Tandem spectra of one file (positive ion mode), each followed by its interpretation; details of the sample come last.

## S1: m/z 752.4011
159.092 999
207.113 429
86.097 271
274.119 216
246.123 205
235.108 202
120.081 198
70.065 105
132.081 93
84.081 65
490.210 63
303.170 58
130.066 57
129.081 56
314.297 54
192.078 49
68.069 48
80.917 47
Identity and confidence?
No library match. Formula: undetermined. Fragments with one fitting formula: 159.092 C10H11N2+, 132.081 C9H10N+, 120.081 C8H10N+, 86.097 C5H12N+, 84.081 C5H10N+, 70.065 C4H8N+. It comes off at 3.5 min.

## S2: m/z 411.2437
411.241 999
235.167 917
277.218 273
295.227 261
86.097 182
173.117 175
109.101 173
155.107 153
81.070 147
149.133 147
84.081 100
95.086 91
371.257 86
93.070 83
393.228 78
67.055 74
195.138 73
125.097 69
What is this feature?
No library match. Formula: undetermined. Fragments with one fitting formula: 155.107 C9H15O2+, 149.133 C11H17+, 125.097 C8H13O+, 109.101 C8H13+, 95.086 C7H11+, 93.070 C7H9+, 86.097 C5H12N+, 84.081 C5H10N+, 81.070 C6H9+, 67.055 C5H7+. It comes off at 3.5 min.

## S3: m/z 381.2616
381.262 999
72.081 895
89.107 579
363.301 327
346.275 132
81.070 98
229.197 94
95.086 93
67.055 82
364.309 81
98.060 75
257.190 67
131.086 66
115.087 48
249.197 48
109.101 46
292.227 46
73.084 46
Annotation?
Ion formula probably C20H38NaO5+. Another ion of the same compound would help confirm this. Much of the strong signal is not assigned to this ion. It comes off at 3.5 min.

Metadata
Species: Mus musculus
MS platform: QExactive
Preparation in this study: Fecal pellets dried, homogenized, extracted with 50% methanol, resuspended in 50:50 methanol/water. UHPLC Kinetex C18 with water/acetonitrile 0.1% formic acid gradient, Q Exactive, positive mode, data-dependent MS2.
Material: feces
Strain: DBA/2J
Time: 1 week
Study: Mouse Paroxetine administration
MassIVE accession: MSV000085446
